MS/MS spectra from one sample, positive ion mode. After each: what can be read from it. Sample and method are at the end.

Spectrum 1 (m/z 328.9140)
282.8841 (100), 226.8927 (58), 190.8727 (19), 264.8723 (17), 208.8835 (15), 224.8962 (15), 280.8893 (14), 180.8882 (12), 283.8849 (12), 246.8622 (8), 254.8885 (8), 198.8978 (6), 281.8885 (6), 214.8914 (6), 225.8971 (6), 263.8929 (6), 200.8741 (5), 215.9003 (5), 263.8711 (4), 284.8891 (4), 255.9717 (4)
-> Reads as inorganic or metal-containing ion. Confidence 0.80. RT = 10.3 min

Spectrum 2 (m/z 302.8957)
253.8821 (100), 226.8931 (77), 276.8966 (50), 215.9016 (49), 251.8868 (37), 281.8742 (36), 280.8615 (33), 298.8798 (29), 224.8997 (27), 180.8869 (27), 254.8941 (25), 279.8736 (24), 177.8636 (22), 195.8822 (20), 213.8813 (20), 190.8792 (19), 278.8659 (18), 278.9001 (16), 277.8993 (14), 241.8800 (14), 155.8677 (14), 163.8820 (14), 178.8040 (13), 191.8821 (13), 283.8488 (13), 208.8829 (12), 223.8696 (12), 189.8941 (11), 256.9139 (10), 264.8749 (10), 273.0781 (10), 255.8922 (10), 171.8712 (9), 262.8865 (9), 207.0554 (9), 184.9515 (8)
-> Reads as inorganic or metal-containing ion. Confidence 0.65. RT = 10.5 min

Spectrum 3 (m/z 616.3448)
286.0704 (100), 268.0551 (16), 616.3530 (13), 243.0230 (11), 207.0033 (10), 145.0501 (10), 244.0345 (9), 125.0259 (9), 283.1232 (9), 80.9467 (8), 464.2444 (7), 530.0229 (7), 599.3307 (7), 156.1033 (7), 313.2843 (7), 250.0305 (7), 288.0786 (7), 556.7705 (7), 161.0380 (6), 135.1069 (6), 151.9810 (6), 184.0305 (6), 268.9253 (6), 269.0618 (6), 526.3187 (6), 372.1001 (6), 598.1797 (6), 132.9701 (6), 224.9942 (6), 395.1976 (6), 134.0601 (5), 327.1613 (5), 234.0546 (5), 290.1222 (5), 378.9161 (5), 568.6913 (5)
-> Tentative composition C27H55NO12P+. A better scan would help confirm this. RT = 11.5 min

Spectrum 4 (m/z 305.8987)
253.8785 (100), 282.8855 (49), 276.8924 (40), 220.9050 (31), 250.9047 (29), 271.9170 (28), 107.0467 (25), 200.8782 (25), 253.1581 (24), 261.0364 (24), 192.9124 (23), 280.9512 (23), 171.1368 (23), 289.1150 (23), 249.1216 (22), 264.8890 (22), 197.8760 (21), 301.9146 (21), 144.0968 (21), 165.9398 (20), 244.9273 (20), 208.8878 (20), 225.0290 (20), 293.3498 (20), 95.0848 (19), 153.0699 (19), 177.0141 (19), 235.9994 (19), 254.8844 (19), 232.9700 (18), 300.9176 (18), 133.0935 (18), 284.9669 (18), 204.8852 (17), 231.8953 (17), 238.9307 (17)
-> Reads as inorganic or metal-containing ion. Confidence 0.65. RT = 12.8 min

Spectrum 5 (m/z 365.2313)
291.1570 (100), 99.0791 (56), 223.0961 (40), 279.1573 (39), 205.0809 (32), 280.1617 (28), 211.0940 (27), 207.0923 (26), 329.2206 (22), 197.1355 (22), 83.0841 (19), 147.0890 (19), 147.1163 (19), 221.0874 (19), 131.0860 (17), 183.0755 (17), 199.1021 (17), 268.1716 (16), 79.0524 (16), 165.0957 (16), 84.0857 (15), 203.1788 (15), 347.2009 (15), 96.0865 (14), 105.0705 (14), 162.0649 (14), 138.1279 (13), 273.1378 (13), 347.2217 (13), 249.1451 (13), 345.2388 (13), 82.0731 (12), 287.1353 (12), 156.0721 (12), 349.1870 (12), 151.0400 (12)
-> Tentative composition C21H33O5+. Much of the strong signal is not assigned to this ion. RT = 11.8 min

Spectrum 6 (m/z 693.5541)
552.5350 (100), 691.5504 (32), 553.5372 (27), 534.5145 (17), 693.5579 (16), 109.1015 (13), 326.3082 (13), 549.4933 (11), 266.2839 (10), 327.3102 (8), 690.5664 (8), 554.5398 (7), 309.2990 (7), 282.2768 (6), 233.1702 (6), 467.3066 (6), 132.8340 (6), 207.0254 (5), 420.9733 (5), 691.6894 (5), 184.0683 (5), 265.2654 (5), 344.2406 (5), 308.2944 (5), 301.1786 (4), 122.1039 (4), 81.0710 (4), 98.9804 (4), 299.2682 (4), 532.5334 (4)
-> Probably PE-Cer 35:0;O3, C37H77N2O7P, as [M+H]+. A better scan would help confirm this. Confidence 0.83. RT = 11.8 min.
Assigned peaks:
282.2768 = C18H36NO+
299.2682 = C17H35N2O2+
301.1786 = C19H25O3+

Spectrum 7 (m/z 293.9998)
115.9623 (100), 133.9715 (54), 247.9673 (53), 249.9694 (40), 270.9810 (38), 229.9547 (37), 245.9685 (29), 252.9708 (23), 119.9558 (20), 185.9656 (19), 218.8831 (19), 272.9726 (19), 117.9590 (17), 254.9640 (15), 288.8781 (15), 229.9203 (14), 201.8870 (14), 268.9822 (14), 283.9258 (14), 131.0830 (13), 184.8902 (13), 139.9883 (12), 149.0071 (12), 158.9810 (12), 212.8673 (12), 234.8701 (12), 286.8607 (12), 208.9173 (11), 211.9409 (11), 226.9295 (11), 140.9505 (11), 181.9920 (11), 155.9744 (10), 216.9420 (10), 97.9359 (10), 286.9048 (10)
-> Reads as inorganic or metal-containing ion. Confidence 0.65. RT = 12.6 min

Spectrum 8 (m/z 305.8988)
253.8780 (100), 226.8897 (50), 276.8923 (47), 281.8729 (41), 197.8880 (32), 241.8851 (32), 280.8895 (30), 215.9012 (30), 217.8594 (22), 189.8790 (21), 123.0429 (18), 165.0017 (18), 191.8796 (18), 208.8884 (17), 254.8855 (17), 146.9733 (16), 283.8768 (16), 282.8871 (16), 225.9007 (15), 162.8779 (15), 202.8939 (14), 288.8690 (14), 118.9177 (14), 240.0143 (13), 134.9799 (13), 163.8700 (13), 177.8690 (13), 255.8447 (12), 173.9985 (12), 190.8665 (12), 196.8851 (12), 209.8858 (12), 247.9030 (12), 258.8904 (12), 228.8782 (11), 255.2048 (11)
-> Reads as inorganic or metal-containing ion. Confidence 0.65. RT = 10.3 min

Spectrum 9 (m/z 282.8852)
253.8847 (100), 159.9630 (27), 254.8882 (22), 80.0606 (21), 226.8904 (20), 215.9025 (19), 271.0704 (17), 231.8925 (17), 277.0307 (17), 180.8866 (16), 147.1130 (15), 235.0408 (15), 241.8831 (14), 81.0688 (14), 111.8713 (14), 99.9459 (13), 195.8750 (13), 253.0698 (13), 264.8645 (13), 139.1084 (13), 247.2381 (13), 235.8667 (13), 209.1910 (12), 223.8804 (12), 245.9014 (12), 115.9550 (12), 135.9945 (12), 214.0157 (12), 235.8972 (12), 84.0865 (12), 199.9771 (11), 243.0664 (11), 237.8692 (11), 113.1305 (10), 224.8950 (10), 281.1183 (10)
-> Reads as inorganic or metal-containing ion. Confidence 0.65. RT = 10.6 min

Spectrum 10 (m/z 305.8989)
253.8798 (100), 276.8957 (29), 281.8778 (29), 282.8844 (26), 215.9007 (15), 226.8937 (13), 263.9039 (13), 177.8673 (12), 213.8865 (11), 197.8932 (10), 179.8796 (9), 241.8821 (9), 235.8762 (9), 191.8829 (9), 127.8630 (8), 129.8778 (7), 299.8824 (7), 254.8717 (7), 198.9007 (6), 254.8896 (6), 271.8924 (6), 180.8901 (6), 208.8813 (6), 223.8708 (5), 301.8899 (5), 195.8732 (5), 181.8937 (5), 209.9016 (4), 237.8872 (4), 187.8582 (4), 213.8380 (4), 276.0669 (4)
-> Reads as inorganic or metal-containing ion. Confidence 0.80. RT = 11.0 min

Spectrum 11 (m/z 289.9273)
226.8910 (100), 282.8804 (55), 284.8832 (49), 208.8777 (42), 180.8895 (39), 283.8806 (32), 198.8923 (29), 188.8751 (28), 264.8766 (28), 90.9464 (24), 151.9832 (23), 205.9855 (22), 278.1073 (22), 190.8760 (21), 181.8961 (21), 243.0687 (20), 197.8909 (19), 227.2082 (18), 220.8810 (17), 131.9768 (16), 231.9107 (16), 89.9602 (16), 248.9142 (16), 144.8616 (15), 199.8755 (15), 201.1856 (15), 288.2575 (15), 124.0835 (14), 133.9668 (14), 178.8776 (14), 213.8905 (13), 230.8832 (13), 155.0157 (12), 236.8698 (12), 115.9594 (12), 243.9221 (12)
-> Reads as inorganic or metal-containing ion. Confidence 0.65. RT = 10.4 min

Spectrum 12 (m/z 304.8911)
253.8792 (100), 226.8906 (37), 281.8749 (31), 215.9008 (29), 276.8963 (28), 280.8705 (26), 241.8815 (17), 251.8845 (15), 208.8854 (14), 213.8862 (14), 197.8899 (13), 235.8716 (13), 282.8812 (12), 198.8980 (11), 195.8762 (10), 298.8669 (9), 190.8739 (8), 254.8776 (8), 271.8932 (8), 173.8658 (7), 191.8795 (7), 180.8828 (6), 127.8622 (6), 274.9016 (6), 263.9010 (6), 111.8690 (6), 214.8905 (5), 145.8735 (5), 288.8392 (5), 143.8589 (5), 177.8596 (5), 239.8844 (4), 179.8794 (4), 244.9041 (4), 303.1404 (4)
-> Reads as inorganic or metal-containing ion. Confidence 0.80. RT = 10.5 min

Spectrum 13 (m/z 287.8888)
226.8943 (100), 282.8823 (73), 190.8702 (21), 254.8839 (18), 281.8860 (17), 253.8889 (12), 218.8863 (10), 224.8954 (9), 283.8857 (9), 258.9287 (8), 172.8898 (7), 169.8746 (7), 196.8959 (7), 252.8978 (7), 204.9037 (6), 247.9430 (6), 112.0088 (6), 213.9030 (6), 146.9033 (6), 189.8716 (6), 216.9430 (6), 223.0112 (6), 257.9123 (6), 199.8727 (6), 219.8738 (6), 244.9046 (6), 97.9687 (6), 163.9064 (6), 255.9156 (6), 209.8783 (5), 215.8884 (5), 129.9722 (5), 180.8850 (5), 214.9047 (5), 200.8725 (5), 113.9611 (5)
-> Reads as inorganic or metal-containing ion. Confidence 0.65. RT = 10.4 min

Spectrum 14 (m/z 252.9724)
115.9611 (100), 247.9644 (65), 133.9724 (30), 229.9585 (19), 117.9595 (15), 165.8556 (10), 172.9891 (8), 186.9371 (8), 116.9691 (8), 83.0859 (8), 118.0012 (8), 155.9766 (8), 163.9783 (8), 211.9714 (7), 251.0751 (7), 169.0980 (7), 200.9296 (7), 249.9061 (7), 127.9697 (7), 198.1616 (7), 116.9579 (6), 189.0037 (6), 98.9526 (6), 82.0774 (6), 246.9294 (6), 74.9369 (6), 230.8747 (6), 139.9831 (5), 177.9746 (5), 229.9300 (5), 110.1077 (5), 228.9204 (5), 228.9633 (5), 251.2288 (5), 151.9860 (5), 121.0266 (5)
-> Reads as inorganic or metal-containing ion. Confidence 0.65. RT = 12.7 min

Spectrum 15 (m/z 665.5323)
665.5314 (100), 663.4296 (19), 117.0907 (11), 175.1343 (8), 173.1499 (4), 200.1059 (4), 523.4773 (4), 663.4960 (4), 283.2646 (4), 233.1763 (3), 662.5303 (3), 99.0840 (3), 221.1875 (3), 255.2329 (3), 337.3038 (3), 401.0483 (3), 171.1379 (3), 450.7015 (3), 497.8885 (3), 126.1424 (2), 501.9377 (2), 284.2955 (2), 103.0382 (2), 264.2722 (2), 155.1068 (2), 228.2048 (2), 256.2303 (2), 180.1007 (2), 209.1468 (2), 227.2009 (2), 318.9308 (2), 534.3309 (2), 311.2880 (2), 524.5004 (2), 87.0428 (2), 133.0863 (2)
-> Low-mass fragments fit 117.0907 C6H13O2+, 103.0382 C4H7O3+. No formula scored well. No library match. RT = 11.8 min

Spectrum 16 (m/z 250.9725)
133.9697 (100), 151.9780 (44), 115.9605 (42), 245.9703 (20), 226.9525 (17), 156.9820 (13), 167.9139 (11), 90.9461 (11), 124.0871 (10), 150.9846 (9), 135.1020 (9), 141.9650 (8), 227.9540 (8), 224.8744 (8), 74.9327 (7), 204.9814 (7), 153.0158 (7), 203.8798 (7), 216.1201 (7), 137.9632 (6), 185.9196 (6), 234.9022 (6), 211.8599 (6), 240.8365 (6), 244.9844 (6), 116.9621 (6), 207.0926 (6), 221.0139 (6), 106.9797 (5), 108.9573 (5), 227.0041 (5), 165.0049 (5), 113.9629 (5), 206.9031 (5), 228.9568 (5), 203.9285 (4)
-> Reads as inorganic or metal-containing ion. Confidence 0.65. RT = 11.3 min

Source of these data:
Species: Homo sapiens
MS platform: maXis
Study design: Fecal samples from American Gut Project participants, a subset chosen for high or low plant consumption.
Preparation in this study: Fecal samples extracted with ethanol; C18 reversed-phase UPLC on a Bruker maXis Impact, positive-mode LC-MS/MS.
Run details: method: C18 RP-UPLC, Bruker maXis Impact, positive mode; material: feces; extract: ethanol
Project: AGP high/low plant consumption subset
Keywords: fecal, human
Accession: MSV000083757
